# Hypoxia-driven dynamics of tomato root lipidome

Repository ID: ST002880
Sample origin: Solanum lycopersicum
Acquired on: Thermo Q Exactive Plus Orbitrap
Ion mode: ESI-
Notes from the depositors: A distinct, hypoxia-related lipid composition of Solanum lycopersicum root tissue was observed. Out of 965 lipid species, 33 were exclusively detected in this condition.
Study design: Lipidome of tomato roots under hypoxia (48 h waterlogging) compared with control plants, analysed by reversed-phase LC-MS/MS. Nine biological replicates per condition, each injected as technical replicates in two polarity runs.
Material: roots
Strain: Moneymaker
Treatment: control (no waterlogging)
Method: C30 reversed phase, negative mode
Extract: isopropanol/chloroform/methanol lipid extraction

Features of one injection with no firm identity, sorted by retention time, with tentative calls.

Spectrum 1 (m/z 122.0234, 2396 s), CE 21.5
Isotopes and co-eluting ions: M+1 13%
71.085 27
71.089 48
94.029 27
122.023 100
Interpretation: Reads as inorganic or metal-containing ion. This scan alone may not settle the call.

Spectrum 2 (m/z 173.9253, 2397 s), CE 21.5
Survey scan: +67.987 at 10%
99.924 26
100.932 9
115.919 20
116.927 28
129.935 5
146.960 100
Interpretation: Reads as inorganic or metal-containing ion.

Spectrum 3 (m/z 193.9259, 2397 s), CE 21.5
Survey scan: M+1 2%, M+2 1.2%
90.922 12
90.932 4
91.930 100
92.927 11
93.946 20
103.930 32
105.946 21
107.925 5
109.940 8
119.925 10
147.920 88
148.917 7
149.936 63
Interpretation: Reads as inorganic or metal-containing ion.

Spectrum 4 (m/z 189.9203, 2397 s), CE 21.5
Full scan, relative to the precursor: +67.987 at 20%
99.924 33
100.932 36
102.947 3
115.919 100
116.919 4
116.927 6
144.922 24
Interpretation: Reads as inorganic or metal-containing ion.

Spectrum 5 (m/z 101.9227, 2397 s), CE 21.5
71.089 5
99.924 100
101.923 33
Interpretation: Reads as inorganic or metal-containing ion. This scan alone may not settle the call. The spectrum may be mixed.

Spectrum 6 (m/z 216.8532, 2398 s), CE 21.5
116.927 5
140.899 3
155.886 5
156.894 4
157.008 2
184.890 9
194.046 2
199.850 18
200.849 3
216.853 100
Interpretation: Reads as inorganic or metal-containing ion.

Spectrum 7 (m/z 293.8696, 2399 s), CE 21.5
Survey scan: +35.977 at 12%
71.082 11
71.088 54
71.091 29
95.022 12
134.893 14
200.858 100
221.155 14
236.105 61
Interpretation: Reads as inorganic or metal-containing ion. This scan alone may not settle the call.

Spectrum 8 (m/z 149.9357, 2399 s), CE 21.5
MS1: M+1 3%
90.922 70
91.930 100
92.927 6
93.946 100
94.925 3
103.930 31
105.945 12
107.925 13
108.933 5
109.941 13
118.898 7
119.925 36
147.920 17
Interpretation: Reads as inorganic or metal-containing ion.
